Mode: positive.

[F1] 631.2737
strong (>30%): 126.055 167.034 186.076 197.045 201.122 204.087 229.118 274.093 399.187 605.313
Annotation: Fragments with one fitting formula: 126.055 C6H8NO2+. RT = 42 s

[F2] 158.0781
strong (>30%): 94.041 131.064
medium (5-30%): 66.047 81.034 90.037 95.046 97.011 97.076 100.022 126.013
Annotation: Unassigned. RT = 54 s

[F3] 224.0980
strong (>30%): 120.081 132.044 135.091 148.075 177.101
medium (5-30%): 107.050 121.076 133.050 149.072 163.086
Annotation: Fragments with one fitting formula: 121.076 C7H9N2+. RT = 54 s

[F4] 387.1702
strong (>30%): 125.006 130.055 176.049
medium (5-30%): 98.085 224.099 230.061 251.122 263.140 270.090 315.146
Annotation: Not annotated. RT = 65 s

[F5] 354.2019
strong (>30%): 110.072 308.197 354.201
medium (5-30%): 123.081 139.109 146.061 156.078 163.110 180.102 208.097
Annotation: Mass differences fit CH2O2 to 308.197. Ion C17H28N3O5+, likely [M+H]+ of C17H27N3O5; structure open. Likely class: Carboxylic acids and derivatives. Estimated probability 0.84. RT = 91 s.
Possible structures for C17H27N3O5 [M+H]+ (probability): O=C(O)CCCCCCCCCC(=O)NC(Cc1cnc[nH]1)C(=O)O (in silico), p=0.12 | CCCCCC1OC(O)CC1n1cnc(CC(NC(C)=O)C(=O)O)c1, p=0.07 | something else, p=0.81

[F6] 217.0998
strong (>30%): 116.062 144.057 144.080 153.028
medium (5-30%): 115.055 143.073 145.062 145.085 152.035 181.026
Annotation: Unassigned. RT = 96 s

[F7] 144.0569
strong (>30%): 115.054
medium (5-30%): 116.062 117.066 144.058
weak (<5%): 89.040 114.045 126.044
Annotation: Mass differences fit CO to 116.062. Fragments with one fitting formula: 115.054 C9H7+. RT = 102 s

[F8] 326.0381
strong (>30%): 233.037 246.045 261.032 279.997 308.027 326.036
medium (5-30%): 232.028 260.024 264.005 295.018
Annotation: Mass differences fit H2O to 308.027, C2H6O to 279.997. [M+H]+ of C11H11N5O3S2, probably Urothion, CSc1c(C(O)CO)sc2nc3nc(N)[nH]c(=O)c3nc12. Estimated probability 0.77. RT = 105 s.
Possible structures for C11H11N5O3S2 [M+H]+ (probability): Urothion, CSc1c(C(O)CO)sc2nc3nc(N)[nH]c(=O)c3nc12, p=0.77 | something else, p=0.23

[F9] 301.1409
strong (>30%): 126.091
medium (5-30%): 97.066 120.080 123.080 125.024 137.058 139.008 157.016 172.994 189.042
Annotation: Best ion formula, uncertain: C14H17N6O2+. This ion alone may not settle the call. Estimated probability 0.57. RT = 125 s

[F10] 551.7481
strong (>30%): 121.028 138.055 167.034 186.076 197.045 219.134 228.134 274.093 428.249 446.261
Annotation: Fragments with one fitting formula: 138.055 C7H8NO2+. RT = 137 s

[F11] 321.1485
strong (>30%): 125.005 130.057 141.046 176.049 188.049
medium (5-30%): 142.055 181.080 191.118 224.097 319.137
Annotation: Not annotated. RT = 146 s

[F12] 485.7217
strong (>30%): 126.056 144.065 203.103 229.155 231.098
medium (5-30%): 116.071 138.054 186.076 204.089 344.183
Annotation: Fragments with one fitting formula: 144.065 C6H10NO3+, 126.056 C6H8NO2+, 116.071 C5H10NO2+. RT = 167 s

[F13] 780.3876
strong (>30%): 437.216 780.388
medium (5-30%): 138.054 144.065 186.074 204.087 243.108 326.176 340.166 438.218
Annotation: Fragments with one fitting formula: 144.065 C6H10NO3+. RT = 176 s

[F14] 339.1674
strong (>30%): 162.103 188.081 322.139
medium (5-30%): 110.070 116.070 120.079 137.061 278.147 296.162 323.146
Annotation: Mass differences fit HNCO to 296.162. Best ion formula, uncertain: C15H23N4O5+. A better scan would help confirm this. Estimated probability 0.83. RT = 183 s.
Possible structures for C15H22N4O5 [M+H]+ (probability): Cc1cc2nc(NC(N)=O)n(CC(O)C(O)C(O)CO)c2cc1C (in silico), p=0.10 | something else, p=0.90

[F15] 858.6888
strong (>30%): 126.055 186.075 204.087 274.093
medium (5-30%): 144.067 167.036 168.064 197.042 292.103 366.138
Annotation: Fragments with one fitting formula: 126.055 C6H8NO2+. RT = 185 s

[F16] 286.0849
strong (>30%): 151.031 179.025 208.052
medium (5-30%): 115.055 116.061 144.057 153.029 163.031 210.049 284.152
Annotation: Fragments with one fitting formula: 153.029 C6H5N2O3+, 115.055 C9H7+. RT = 191 s

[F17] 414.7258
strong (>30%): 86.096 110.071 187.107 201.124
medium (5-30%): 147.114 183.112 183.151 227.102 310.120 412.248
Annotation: Fragments with one fitting formula: 110.071 C5H8N3+, 86.096 C5H12N+. RT = 193 s

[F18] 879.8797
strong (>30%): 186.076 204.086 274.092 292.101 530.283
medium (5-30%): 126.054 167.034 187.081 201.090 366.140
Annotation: Unassigned. RT = 195 s

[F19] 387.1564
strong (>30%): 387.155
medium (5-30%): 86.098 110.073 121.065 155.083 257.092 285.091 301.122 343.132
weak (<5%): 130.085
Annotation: Fragments with one fitting formula: 121.065 C8H9O+. RT = 195 s

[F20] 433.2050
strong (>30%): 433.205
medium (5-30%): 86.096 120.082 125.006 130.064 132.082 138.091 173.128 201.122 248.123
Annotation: Fragments with one fitting formula: 130.064 C9H8N+, 86.096 C5H12N+. RT = 200 s

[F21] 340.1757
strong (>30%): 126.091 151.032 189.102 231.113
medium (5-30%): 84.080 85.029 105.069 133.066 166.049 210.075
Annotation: Fragments with one fitting formula: 105.069 C8H9+, 85.029 C4H5O2+, 84.080 C5H10N+. RT = 201 s

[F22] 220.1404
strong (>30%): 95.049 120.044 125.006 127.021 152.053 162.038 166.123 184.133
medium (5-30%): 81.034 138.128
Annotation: Fragments with one fitting formula: 166.123 C10H16NO+, 138.128 C9H16N+, 95.049 C6H7O+. RT = 203 s

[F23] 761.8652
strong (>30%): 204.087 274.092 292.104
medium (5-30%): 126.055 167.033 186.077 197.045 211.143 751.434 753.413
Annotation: Fragments with one fitting formula: 126.055 C6H8NO2+. RT = 205 s

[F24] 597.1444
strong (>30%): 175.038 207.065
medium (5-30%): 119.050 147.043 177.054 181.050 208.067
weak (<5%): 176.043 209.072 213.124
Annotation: Best ion formula, uncertain: C26H29O16+. Likely class: Organooxygen compounds. Estimated probability 0.79. RT = 212 s

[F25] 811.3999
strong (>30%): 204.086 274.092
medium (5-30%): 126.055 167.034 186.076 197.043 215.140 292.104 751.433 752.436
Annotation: Unknown. RT = 217 s

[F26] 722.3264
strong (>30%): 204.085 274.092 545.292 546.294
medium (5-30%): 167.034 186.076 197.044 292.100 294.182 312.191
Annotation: Mass differences fit C6H8O6 to 546.294. RT = 220 s

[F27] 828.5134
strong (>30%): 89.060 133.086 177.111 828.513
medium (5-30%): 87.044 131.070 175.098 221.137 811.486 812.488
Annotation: Mass differences fit NH3 to 811.486. [M+NH4]+ of C36H74O19; best candidate, uncertain: OCCOCCOCCOCCOCCOCCOCCOCCOCCOCCOCCOCCOCCOCCOCCOCCOCCOCCO. Likely class: Organooxygen compounds. Estimated probability 0.64. RT = 255 s.
Possible structures for C36H74O19 [M+NH4]+ (probability): OCCOCCOCCOCCOCCOCCOCCOCCOCCOCCOCCOCCOCCOCCOCCOCCOCCOCCO, p=0.64 | something else, p=0.36

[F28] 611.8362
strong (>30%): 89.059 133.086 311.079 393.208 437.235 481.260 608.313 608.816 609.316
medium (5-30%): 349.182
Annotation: Fragments with one fitting formula: 89.059 C4H9O2+. RT = 260 s

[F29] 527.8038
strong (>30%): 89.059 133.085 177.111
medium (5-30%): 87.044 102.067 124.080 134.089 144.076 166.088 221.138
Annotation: Fragments with one fitting formula: 144.076 C5H10N3O2+, 89.059 C4H9O2+, 87.044 C4H7O2+. RT = 269 s

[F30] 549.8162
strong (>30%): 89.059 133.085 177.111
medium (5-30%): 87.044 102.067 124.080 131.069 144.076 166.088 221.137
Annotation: Fragments with one fitting formula: 89.059 C4H9O2+, 87.044 C4H7O2+. RT = 271 s

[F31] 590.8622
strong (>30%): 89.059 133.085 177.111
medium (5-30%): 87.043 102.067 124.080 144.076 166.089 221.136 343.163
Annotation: Fragments with one fitting formula: 89.059 C4H9O2+, 87.043 C4H7O2+. RT = 275 s

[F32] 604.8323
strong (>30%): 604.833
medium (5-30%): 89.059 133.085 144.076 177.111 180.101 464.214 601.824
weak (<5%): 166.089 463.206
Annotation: Fragments with one fitting formula: 89.059 C4H9O2+. RT = 275 s

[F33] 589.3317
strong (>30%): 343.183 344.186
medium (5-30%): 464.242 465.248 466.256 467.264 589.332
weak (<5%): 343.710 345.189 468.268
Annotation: Unassigned. RT = 279 s

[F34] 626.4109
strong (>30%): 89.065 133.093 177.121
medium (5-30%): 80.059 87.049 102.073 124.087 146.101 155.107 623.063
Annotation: Fragments with one fitting formula: 155.107 C9H15O2+, 124.087 C6H10N3+. RT = 279 s

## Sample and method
Organism or sample type: Homo sapiens
MS platform: maXis
Preparation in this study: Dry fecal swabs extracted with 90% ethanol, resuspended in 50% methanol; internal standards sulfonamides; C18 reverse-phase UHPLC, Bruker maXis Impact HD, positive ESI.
Material: feces (swab extract)
Method: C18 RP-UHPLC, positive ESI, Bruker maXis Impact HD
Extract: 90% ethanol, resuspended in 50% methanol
Study: feeding study
Tags: human, fecal, swab wash test
